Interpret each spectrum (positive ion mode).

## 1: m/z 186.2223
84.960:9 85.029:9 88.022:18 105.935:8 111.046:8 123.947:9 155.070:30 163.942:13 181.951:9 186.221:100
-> Best ion formula, uncertain: C12H28N+. May be an in-source fragment. RT 343 s.

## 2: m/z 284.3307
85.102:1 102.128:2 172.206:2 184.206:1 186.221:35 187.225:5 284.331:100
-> Best ion formula, uncertain: C19H42N+. Estimated probability 0.77. RT 341 s.
Peaks: m/z 102.128 C6H16N+; m/z 172.206 C11H26N+; m/z 186.221 C12H28N+ (loss of C7H14); m/z 284.331 C19H42N+ (precursor)

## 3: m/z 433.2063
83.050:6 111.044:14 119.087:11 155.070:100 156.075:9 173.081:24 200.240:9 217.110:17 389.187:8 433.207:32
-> Tentatively 1,4,7,14,17,20-hexaoxacyclohexacosane-8,13,21,26-tetrone, O=C1CCCCC(=O)OCCOCCOC(=O)CCCCC(=O)OCCOCCO1 (C20H32O10, [M+H]+). Class: Carboxylic acids and derivatives. Estimated probability 0.65. RT 352 s.
Candidates for C20H32O10 [M+H]+, with the chance of each: 1,4,7,14,17,20-hexaoxacyclohexacosane-8,13,21,26-tetrone, O=C1CCCCC(=O)OCCOCCOC(=O)CCCCC(=O)OCCOCCO1 (65%); not listed (35%)
Peaks: m/z 83.050 C5H7O+; m/z 111.044 C6H7O2+; m/z 119.087 C9H11+; m/z 155.070 C8H11O3+; m/z 173.081 C8H13O4+; m/z 433.207 C20H33O10+ (precursor)

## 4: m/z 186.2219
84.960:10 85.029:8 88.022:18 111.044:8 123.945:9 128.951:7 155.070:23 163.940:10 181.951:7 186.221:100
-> Best ion formula, uncertain: C12H28N+. This spectrum alone may not be enough to confirm it. RT 353 s.

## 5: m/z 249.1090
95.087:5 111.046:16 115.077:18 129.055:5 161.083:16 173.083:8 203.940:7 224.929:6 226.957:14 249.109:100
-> C12H18NaO4+; most likely C12H18O4 as [M+Na]+. No structure assigned. A better scan would help confirm this. Estimated probability 0.83. RT 344 s.
Peaks: m/z 95.087 C7H11+; m/z 111.046 C6H7O2+; m/z 115.077 C6H11O2+; m/z 129.055 C6H9O3+; m/z 161.083 C7H13O4+ (loss of C5H5Na); m/z 249.109 C12H18NaO4+ (precursor)

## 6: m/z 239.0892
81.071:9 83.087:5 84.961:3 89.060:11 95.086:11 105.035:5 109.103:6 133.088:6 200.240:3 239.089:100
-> Tentatively Lactone G (AA-DEG), O=C1CCCCC(=O)OCCOCCO1 (C10H16O5, [M+Na]+). Another ion of the same compound would help confirm this. Estimated probability 0.58. RT 353 s.
Peaks: m/z 81.071 C6H9+; m/z 83.087 C6H11+; m/z 89.060 C4H9O2+; m/z 95.086 C7H11+; m/z 105.035 C7H5O+; m/z 109.103 C8H13+; m/z 133.088 C6H13O3+; m/z 239.089 C10H16NaO5+ (precursor)

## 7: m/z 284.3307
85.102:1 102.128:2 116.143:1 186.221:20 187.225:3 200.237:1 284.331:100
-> Best ion formula, uncertain: C19H42N+. Estimated probability 0.77. RT 347 s.
Peaks: m/z 102.128 C6H16N+; m/z 186.221 C12H28N+ (loss of C7H14); m/z 284.331 C19H42N+ (precursor)

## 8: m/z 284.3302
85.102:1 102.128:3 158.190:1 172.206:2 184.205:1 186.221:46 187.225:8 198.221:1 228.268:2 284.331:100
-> Best ion formula, uncertain: C19H42N+. Estimated probability 0.77. RT 336 s.
Peaks: m/z 102.128 C6H16N+; m/z 186.221 C12H28N+ (loss of C7H14); m/z 228.268 C15H34N+ (loss of C4H8); m/z 284.331 C19H42N+ (precursor)

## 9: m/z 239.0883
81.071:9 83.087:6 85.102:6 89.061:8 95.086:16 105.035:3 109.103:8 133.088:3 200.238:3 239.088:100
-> Tentatively Lactone G (AA-DEG), O=C1CCCCC(=O)OCCOCCO1 (C10H16O5, [M+Na]+). Another ion of the same compound would help confirm this. Estimated probability 0.57. RT 359 s.
Peaks: m/z 81.071 C6H9+; m/z 83.087 C6H11+; m/z 85.102 C6H13+; m/z 89.061 C4H9O2+; m/z 95.086 C7H11+; m/z 105.035 C7H5O+; m/z 109.103 C8H13+; m/z 133.088 C6H13O3+; m/z 239.088 C10H16NaO5+ (precursor)

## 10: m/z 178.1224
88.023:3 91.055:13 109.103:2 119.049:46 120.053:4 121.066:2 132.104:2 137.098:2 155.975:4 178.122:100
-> Ion formula C11H16NO+; adduct and structure open. A better scan would help confirm this. Estimated probability 0.98. RT 343 s.
Peaks: m/z 91.055 C7H7+ (loss of C4H9NO); m/z 119.049 C8H7O+ (loss of C3H9N); m/z 137.098 C9H13O+ (loss of C2H3N); m/z 178.122 C11H16NO+ (precursor)

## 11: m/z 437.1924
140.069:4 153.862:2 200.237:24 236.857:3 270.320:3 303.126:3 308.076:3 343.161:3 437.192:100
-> Best ion formula, uncertain: C24H30NaO6+. A better scan would help confirm this. RT 352 s.

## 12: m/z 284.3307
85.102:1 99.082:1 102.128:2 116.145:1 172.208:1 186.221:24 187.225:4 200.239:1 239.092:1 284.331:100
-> Best ion formula, uncertain: C19H42N+. Estimated probability 0.77. RT 352 s.
Peaks: m/z 102.128 C6H16N+; m/z 186.221 C12H28N+ (loss of C7H14); m/z 284.331 C19H42N+ (precursor)

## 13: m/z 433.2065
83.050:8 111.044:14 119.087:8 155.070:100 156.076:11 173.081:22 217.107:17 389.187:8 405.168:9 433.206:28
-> Tentatively 1,4,7,14,17,20-hexaoxacyclohexacosane-8,13,21,26-tetrone, O=C1CCCCC(=O)OCCOCCOC(=O)CCCCC(=O)OCCOCCO1 (C20H32O10, [M+H]+). Class: Carboxylic acids and derivatives. Estimated probability 0.65. RT 361 s.
Candidates for C20H32O10 [M+H]+, with the chance of each: 1,4,7,14,17,20-hexaoxacyclohexacosane-8,13,21,26-tetrone, O=C1CCCCC(=O)OCCOCCOC(=O)CCCCC(=O)OCCOCCO1 (65%); not listed (35%)
Peaks: m/z 83.050 C5H7O+; m/z 111.044 C6H7O2+; m/z 119.087 C9H11+; m/z 155.070 C8H11O3+; m/z 173.081 C8H13O4+; m/z 217.107 C10H17O5+; m/z 433.206 C20H33O10+ (precursor)

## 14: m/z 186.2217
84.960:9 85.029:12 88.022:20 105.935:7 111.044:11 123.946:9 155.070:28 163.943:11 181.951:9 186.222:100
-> Ion formula C12H28N+; adduct and structure open. May be an in-source fragment. RT 348 s.

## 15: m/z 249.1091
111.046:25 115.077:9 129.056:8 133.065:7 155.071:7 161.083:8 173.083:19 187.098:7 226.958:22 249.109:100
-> Best ion formula, uncertain: C12H18NaO4+. A better scan would help confirm this. Estimated probability 0.78. RT 349 s.
Peaks: m/z 111.046 C6H7O2+; m/z 115.077 C6H11O2+; m/z 129.056 C6H9O3+; m/z 133.065 C9H9O+; m/z 155.071 C8H11O3+ (loss of C4H7NaO); m/z 161.083 C7H13O4+ (loss of C5H5Na); m/z 187.098 C9H15O4+ (loss of C3H3Na); m/z 249.109 C12H18NaO4+ (precursor)

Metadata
Organism or sample type: Homo sapiens
Mass spectrometer: Q Exactive
Study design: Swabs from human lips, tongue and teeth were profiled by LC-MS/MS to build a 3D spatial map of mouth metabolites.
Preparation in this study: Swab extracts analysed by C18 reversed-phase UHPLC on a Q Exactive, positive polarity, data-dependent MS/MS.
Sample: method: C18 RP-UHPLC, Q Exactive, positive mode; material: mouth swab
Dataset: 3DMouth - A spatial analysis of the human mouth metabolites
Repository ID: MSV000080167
